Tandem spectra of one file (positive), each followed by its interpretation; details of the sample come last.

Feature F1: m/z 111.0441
111.0445 999 precursor
55.0552 275 C4H7+ (loss of C2O2)
83.0496 235 C5H7O+ (loss of CO)
69.0707 108
70.0234 67
68.0499 66
Assignment: C6H7O2+; most likely C6H6O2 as [M+H]+. No structure assigned. Elutes at 5.0 min. CE 30.
Ranked candidates for C6H6O2 [M+H]+: Catechol, Oc1ccccc1O, p=18%; 4-methyl-3-methylidenefuran-2-one, C=C1C(=O)OC=C1C, p=7%; other, p=75%

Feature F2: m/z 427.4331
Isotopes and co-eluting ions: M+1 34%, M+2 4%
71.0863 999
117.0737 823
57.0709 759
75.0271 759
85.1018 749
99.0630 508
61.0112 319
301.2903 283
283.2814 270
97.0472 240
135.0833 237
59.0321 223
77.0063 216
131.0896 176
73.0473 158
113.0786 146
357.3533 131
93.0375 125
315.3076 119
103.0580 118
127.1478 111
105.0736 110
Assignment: Fragments with one fitting formula: 85.1018 C6H13+, 71.0863 C5H11+. No formula scored well. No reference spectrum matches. Elutes at 5.0 min. CE 30.

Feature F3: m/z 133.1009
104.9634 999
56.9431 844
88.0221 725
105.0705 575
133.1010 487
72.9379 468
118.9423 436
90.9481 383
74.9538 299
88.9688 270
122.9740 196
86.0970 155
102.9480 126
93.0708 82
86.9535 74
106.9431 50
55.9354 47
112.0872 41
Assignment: Mass differences fit C2H4 to 105.0705. Fragments with one fitting formula: 105.0705 C8H9+, 93.0708 C7H9+. No formula scored well. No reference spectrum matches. Elutes at 5.0 min. CE 30.

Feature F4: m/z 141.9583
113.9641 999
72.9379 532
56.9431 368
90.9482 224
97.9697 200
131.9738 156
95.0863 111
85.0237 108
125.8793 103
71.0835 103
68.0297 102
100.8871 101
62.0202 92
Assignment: Reads as inorganic or metal-containing ion. Elutes at 5.0 min. CE 30.

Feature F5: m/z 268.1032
136.0625 999 C5H6N5+ (loss of C5H8O4)
95.0863 88 C7H11+ (loss of C3H3N5O4)
97.1017 77 C7H13+ (loss of C3HN5O4)
268.1061 77 precursor
81.0707 69 C6H9+ (loss of C4H5N5O4)
109.1014 66
57.0709 60 C4H9+
140.1425 56
83.0862 55 C6H11+ (loss of C4H3N5O4)
253.8800 49
67.0552 47 C5H7+
69.0707 46 C5H9+ (loss of C5H5N5O4)
71.0499 41 C4H7O+ (loss of C6H7N5O3)
58.0660 38
123.1167 26
195.1015 23
55.0552 21
148.0446 21
216.9849 21
111.1177 20
70.9008 17
Assignment: Likely Adenosine, Nc1ncnc2c1ncn2C1OC(CO)C(O)C1O or a close isomer (C10H13N5O4, [M+H]+). Likely class: Purine nucleosides. Elutes at 5.0 min. CE 30.
Ranked candidates for C10H13N5O4 [M+H]+: Adenosine, Nc1ncnc2c1ncn2C1OC(CO)C(O)C1O, p=39%; other, p=61%

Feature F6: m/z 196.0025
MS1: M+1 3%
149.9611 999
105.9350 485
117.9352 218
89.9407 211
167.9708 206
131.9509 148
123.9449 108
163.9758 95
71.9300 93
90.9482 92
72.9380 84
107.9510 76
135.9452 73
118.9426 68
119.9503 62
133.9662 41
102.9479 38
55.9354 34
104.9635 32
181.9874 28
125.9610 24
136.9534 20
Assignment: Reads as inorganic or metal-containing ion. Elutes at 5.0 min. CE 30.

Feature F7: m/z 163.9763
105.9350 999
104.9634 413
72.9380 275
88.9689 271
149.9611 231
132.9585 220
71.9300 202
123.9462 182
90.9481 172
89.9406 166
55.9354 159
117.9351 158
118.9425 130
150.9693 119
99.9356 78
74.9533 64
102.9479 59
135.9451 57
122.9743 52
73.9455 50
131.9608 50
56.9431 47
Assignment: Reads as inorganic or metal-containing ion. Elutes at 5.1 min. CE 30.

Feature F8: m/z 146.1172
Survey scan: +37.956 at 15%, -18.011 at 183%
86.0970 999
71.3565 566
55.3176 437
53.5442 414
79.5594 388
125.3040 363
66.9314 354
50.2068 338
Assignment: Ion formula C7H16NO2+; adduct and structure open. A better scan would help confirm this. Much of the strong signal is not assigned to this ion. Elutes at 5.1 min. CE 30.

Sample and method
Sample origin: Homo sapiens
MS platform: Agilent 6545 QTOF
Preparation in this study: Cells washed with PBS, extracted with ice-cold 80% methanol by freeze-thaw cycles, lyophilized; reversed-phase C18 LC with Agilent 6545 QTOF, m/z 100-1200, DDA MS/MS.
Extract: 80% methanol
Material: breast cancer cells
Genotype: KDM2B knockdown (shKDM2B)
Strain: MDA-MB-231
Run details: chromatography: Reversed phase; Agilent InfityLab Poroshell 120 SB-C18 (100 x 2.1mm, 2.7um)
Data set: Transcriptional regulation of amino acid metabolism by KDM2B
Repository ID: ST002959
